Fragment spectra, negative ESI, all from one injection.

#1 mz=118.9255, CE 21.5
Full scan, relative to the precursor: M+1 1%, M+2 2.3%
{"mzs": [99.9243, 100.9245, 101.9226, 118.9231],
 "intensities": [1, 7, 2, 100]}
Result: Reads as inorganic or metal-containing ion. Estimated probability 0.80. tR 17.4 min.

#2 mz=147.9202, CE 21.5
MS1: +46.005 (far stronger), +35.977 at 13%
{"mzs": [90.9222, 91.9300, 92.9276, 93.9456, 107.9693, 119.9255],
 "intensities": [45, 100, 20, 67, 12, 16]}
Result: Reads as inorganic or metal-containing ion. Estimated probability 0.80. tR 17.4 min.

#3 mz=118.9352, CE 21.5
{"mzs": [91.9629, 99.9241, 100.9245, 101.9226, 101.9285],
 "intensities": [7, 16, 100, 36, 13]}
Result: Reads as inorganic or metal-containing ion. This scan alone may not settle the call. Estimated probability 0.78. The spectrum may be mixed. tR 17.4 min.

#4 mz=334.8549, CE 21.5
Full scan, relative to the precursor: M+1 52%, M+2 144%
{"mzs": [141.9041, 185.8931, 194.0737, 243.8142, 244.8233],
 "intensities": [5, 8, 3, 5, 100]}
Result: Reads as inorganic or metal-containing ion. Estimated probability 0.80. tR 17.4 min.

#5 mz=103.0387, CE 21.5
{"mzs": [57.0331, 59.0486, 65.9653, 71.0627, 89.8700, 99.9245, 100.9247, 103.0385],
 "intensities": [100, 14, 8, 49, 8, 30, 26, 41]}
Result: Losses from the precursor: CH2O2 to 57.0331. No confident formula. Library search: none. The spectrum may be mixed. tR 17.4 min.

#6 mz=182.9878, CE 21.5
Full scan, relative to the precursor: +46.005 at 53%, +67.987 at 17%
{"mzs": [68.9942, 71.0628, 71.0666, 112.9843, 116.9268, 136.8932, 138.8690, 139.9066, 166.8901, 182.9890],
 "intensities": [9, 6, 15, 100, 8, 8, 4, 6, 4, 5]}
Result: Reads as inorganic or metal-containing ion. Estimated probability 0.80. tR 17.4 min.

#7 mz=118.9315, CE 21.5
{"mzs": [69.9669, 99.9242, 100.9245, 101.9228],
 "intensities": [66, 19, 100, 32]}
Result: Reads as inorganic or metal-containing ion. Estimated probability 0.80. The spectrum may be mixed. tR 17.4 min.

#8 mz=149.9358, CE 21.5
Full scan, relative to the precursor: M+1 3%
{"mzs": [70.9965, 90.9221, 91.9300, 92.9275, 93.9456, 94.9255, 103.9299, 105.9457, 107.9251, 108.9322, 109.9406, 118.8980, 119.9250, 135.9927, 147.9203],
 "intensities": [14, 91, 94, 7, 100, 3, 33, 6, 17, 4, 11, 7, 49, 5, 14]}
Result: Reads as inorganic or metal-containing ion. Estimated probability 0.80. tR 17.4 min.

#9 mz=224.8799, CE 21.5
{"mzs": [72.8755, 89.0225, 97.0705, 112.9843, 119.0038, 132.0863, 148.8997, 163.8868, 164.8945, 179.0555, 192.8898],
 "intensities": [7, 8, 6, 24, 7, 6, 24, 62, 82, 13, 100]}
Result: Reads as inorganic or metal-containing ion. Estimated probability 0.80. tR 17.4 min.

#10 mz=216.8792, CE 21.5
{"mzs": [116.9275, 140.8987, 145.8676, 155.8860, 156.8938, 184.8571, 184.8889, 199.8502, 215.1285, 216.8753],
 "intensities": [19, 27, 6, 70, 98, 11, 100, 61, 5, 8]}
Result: Reads as inorganic or metal-containing ion. Estimated probability 0.80. The spectrum may be mixed. tR 17.4 min.

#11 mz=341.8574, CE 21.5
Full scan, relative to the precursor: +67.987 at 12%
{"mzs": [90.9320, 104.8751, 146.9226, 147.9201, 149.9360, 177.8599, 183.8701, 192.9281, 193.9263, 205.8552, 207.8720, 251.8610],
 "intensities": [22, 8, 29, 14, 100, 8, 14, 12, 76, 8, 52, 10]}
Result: Reads as inorganic or metal-containing ion. Estimated probability 0.80. tR 17.4 min.

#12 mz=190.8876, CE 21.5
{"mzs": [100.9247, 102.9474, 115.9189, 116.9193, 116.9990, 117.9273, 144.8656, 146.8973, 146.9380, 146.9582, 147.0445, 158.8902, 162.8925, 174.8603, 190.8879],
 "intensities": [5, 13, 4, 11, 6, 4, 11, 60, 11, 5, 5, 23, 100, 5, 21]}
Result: Reads as inorganic or metal-containing ion. Estimated probability 0.80. The spectrum may be mixed. tR 17.4 min.

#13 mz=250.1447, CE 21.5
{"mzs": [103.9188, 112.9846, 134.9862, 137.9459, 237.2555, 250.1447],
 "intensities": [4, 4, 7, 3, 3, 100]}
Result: Reads as inorganic or metal-containing ion. This scan alone may not settle the call. Estimated probability 0.78. tR 17.4 min.

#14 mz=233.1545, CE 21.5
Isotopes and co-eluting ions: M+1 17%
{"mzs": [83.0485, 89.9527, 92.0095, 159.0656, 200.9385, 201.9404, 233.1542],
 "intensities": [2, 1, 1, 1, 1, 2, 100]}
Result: Reads as inorganic or metal-containing ion. This scan alone may not settle the call. Estimated probability 0.78. tR 17.4 min.

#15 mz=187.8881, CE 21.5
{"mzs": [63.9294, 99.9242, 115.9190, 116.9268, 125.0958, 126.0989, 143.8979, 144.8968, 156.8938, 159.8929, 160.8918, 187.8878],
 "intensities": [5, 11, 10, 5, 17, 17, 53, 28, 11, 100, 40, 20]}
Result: Reads as inorganic or metal-containing ion. Estimated probability 0.80. tR 17.4 min.

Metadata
Species: Solanum lycopersicum
Mass spectrometer: Thermo Q Exactive Plus Orbitrap
Run details: extract: isopropanol/chloroform/methanol lipid extraction; material: roots; treatment: control (no waterlogging); method: C30 reversed phase, negative mode; strain: Moneymaker; chromatography: Reversed phase; Thermo Accucore C30 (150 x 2.1mm,2.6um)
Project: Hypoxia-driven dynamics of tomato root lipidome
